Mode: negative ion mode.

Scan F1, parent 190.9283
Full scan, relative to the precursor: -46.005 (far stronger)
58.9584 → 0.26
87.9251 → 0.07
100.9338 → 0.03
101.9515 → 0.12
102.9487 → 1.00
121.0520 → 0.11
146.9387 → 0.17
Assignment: Reads as inorganic or metal-containing ion. Estimated probability 0.80. Eluted at 15.2 min. CE 40.

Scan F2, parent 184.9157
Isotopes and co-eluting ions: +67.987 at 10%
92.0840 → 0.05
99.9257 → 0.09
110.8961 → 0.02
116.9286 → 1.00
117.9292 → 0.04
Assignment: Reads as inorganic or metal-containing ion. Estimated probability 0.80. Eluted at 15.0 min. CE 40.

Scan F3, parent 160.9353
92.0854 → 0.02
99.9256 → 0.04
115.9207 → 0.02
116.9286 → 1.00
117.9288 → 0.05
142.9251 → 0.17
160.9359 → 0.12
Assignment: Reads as inorganic or metal-containing ion. Estimated probability 0.80. Eluted at 15.1 min. CE 40.

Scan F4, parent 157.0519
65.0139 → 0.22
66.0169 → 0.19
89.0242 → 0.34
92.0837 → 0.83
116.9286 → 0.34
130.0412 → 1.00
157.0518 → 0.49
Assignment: Best ion formula, uncertain: C8H5N4-. Eluted at 14.9 min. CE 40.

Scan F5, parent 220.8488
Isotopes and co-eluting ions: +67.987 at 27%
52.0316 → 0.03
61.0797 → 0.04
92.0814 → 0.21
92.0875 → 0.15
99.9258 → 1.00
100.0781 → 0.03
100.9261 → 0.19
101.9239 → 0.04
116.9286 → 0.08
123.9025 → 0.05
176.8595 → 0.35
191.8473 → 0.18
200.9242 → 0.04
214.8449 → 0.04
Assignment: Reads as inorganic or metal-containing ion. Estimated probability 0.80. Eluted at 15.3 min. CE 40.

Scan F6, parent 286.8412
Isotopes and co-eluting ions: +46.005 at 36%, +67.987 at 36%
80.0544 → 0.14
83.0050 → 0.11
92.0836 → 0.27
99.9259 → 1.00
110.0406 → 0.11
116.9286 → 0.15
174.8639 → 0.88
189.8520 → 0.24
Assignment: Reads as inorganic or metal-containing ion. Estimated probability 0.80. Eluted at 15.0 min. CE 40.

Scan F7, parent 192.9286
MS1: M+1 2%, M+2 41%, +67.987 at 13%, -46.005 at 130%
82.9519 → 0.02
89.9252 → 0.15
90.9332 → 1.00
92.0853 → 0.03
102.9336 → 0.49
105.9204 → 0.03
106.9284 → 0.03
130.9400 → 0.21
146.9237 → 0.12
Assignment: Reads as inorganic or metal-containing ion. Estimated probability 0.80. Eluted at 15.0 min. CE 40.

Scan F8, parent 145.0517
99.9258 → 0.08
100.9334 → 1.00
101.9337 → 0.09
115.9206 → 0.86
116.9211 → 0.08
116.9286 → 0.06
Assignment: Reads as inorganic or metal-containing ion. Estimated probability 0.80. The spectrum may be mixed. Eluted at 15.2 min. CE 40.

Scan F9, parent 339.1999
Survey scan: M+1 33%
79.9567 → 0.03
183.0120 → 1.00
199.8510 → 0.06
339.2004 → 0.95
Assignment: Best ion formula, uncertain: C19H31O3S-. Estimated probability 0.54. Eluted at 15.0 min. CE 40.
Candidates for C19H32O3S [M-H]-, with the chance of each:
  4-tridecan-3-ylbenzenesulfonic acid, CCCCCCCCCCC(CC)c1ccc(S(=O)(=O)O)cc1: 14%
  4-tridecylbenzenesulfonic acid, CCCCCCCCCCCCCc1ccc(S(=O)(=O)O)cc1: 4%
  not listed: 82%
Peak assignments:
  339.2004 = C19H31O3S- (precursor)
  183.0120 = C8H7O3S- (C11H24 lost)

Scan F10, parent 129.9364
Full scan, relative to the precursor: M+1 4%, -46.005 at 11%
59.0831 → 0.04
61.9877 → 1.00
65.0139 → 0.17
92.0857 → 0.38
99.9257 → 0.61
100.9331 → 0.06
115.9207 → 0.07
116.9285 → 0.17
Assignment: Reads as inorganic or metal-containing ion. Estimated probability 0.80. Eluted at 15.0 min. CE 40.

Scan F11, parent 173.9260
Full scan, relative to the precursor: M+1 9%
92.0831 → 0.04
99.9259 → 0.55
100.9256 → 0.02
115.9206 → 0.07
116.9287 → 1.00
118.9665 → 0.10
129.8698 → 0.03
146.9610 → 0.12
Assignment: Reads as inorganic or metal-containing ion. Estimated probability 0.80. Eluted at 15.1 min. CE 40.

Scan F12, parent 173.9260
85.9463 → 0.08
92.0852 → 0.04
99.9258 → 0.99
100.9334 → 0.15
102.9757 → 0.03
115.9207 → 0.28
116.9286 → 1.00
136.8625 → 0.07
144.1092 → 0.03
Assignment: Reads as inorganic or metal-containing ion. Estimated probability 0.80. Eluted at 15.0 min. CE 40.

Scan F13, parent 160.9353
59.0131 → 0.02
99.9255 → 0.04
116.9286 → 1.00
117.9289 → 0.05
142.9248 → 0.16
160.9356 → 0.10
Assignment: Reads as inorganic or metal-containing ion. Estimated probability 0.80. Eluted at 15.3 min. CE 40.

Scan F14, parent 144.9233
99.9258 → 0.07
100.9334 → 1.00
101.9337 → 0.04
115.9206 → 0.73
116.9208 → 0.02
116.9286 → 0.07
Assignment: Reads as inorganic or metal-containing ion. Estimated probability 0.80. Eluted at 15.2 min. CE 40.

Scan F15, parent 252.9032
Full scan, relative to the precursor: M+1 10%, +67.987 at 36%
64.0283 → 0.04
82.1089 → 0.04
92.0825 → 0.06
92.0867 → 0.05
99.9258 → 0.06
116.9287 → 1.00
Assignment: Reads as inorganic or metal-containing ion. Estimated probability 0.80. Eluted at 15.3 min. CE 40.

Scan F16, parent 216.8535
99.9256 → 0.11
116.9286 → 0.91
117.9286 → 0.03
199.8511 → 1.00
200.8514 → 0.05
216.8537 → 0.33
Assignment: Reads as inorganic or metal-containing ion. Estimated probability 0.80. Eluted at 15.3 min. CE 40.

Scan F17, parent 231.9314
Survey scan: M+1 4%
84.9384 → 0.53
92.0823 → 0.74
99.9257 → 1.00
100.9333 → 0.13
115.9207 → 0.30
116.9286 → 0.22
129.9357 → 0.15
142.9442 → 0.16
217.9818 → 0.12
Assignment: Reads as inorganic or metal-containing ion. Estimated probability 0.80. Eluted at 15.0 min. CE 40.

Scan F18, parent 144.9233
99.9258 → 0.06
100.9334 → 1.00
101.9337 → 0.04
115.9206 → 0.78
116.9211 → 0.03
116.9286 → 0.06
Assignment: Reads as inorganic or metal-containing ion. Estimated probability 0.80. Eluted at 15.0 min. CE 40.

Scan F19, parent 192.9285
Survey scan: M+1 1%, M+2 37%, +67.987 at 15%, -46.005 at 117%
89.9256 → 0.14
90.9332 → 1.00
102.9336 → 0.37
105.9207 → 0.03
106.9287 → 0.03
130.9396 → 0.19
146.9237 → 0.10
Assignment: Reads as inorganic or metal-containing ion. Estimated probability 0.80. Eluted at 15.2 min. CE 40.

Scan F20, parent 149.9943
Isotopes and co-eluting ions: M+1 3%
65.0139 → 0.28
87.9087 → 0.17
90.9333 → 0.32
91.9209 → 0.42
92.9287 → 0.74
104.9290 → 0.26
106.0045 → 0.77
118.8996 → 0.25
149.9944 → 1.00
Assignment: Reads as inorganic or metal-containing ion. Estimated probability 0.80. Eluted at 15.0 min. CE 40.

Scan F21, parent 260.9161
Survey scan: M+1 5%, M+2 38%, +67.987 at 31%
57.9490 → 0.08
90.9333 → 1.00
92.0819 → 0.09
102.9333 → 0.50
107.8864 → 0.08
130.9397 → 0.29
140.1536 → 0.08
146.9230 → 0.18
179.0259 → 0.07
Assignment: Reads as inorganic or metal-containing ion. Estimated probability 0.80. Eluted at 15.2 min. CE 40.

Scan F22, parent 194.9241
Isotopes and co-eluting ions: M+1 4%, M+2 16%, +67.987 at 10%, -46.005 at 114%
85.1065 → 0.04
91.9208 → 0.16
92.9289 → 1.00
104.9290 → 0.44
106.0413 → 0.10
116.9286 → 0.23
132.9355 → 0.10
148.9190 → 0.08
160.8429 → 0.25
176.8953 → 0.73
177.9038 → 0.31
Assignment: Reads as inorganic or metal-containing ion. Estimated probability 0.80. Eluted at 15.3 min. CE 40.

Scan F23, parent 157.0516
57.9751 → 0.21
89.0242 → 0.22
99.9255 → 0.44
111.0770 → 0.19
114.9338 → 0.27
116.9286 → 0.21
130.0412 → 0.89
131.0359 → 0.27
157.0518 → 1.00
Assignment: Best ion formula, uncertain: C8H5N4-. A better scan would help confirm this. Eluted at 15.1 min. CE 40.

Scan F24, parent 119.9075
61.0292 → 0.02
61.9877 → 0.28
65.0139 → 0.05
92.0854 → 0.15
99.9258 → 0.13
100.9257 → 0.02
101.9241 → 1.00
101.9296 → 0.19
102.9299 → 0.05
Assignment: Reads as inorganic or metal-containing ion. Estimated probability 0.80. The spectrum may be mixed. Eluted at 15.2 min. CE 40.

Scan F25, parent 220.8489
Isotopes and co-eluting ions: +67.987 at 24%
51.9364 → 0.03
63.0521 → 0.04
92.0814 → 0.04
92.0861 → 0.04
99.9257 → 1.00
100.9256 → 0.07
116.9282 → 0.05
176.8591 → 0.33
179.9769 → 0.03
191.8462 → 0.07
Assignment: Reads as inorganic or metal-containing ion. Estimated probability 0.80. Eluted at 15.1 min. CE 40.

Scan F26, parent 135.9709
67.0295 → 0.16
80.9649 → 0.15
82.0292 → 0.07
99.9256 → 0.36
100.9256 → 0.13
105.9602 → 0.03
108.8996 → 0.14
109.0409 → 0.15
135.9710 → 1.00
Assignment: Ion C2H2NO4S-, likely [M-H]- of C2H3NO4S; structure open. Eluted at 15.1 min. CE 40.

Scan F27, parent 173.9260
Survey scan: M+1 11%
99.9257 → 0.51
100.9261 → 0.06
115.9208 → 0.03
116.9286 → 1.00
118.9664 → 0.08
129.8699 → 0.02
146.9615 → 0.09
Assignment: Reads as inorganic or metal-containing ion. Estimated probability 0.80. Eluted at 15.2 min. CE 40.

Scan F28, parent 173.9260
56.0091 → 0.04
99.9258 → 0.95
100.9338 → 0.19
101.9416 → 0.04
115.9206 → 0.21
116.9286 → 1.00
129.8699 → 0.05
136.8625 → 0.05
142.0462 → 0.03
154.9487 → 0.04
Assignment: Reads as inorganic or metal-containing ion. Estimated probability 0.80. Eluted at 15.2 min. CE 40.

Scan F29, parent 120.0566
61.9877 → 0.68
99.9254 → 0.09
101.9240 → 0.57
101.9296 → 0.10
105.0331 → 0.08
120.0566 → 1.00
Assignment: Reads as inorganic or metal-containing ion. Estimated probability 0.80. The spectrum may be mixed. Eluted at 15.3 min. CE 40.

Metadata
Organism or sample type: Canis lupus familiaris
Mass spectrometer: Thermo Q Exactive Orbitrap
Run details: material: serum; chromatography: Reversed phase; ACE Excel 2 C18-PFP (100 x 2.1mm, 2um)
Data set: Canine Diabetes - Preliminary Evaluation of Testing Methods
